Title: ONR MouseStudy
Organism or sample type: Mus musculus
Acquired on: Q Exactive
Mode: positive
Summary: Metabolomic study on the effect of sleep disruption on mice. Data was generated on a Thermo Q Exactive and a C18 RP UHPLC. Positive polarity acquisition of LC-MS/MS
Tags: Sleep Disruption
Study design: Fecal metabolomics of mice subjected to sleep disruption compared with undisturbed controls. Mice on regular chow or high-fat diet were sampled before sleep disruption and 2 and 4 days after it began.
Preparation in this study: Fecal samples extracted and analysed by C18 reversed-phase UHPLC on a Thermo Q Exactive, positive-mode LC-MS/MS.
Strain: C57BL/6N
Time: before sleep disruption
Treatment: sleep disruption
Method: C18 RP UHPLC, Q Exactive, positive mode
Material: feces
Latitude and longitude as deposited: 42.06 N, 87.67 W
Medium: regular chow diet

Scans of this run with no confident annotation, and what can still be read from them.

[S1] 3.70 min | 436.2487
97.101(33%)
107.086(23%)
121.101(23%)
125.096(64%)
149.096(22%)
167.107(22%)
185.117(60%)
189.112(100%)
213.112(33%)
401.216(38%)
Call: Tentative formulas, best first: C27H34NO4+, score 0.59; C24H38NO4S+, score 0.22. Top candidate: [M+H]+ of C27H33NO4. Under C27H34NO4+: fragments: 213.112 C11H17O4+, 189.112 C9H17O4+, 185.117 C10H17O3+, 167.107 C10H15O2+, 149.096 C10H13O+, 125.096 C8H13O+, 107.086 C8H11+, 97.101 C7H13+. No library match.

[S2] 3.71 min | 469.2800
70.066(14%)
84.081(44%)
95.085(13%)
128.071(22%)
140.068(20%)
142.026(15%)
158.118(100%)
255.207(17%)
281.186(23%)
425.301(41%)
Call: By mass alone: 95.085 C7H11+, 84.081 C5H10N+, 70.066 C4H8N+. Often a marker: 84.081 (lysine or pipecolate immonium); isomers are possible. Formula: undetermined. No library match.

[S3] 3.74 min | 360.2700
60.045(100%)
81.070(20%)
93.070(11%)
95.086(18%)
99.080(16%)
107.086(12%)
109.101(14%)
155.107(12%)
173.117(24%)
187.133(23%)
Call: By mass alone: 109.101 C8H13+, 107.086 C8H11+, 95.086 C7H11+, 93.070 C7H9+, 81.070 C6H9+, 60.045 C2H6NO+. Formula: undetermined. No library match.

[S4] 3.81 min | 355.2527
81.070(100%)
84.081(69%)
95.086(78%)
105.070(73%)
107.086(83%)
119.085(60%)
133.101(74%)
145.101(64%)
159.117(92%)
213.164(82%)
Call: By mass alone: 145.101 C11H13+, 119.085 C9H11+, 107.086 C8H11+, 105.070 C8H9+, 95.086 C7H11+, 84.081 C5H10N+, 81.070 C6H9+. Often a marker: 84.081 (lysine or pipecolate immonium); isomers are possible. Tentative formulas, best first: C18H35N4OS+, score 0.12. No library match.

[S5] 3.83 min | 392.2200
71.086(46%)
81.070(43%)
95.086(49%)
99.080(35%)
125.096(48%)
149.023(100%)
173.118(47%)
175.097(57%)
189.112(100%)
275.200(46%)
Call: By mass alone: 95.086 C7H11+, 81.070 C6H9+, 71.086 C5H11+. Tentative formulas, best first: C18H35NO6P+, score 0.10. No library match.

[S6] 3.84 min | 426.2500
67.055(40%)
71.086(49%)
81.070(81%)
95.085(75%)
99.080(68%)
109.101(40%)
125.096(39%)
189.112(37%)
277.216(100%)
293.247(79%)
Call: By mass alone: 109.101 C8H13+, 95.085 C7H11+, 81.070 C6H9+, 71.086 C5H11+, 67.055 C5H7+. Tentative formulas, best first: C22H36NO7+, score 0.30. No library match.

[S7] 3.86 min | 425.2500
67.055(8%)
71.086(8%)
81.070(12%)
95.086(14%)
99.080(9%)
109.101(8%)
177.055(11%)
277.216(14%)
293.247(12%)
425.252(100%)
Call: By mass alone: 109.101 C8H13+, 95.086 C7H11+, 81.070 C6H9+, 71.086 C5H11+, 67.055 C5H7+. Formula: undetermined. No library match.

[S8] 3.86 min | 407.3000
67.055(29%) "C5H7+"
71.086(22%) "C5H11+"
81.070(47%) "C6H9+"
95.086(46%) "C7H11+"
99.080(22%) "C6H11O+"
109.101(25%) "C8H13+"
147.117(16%) "C11H15+"
193.122(17%) "C12H17O2+"
279.231(100%) "C18H31O2+"
280.235(20%)
Call: Ion C21H43O7+, likely [M+H]+ of C21H42O7; structure open.
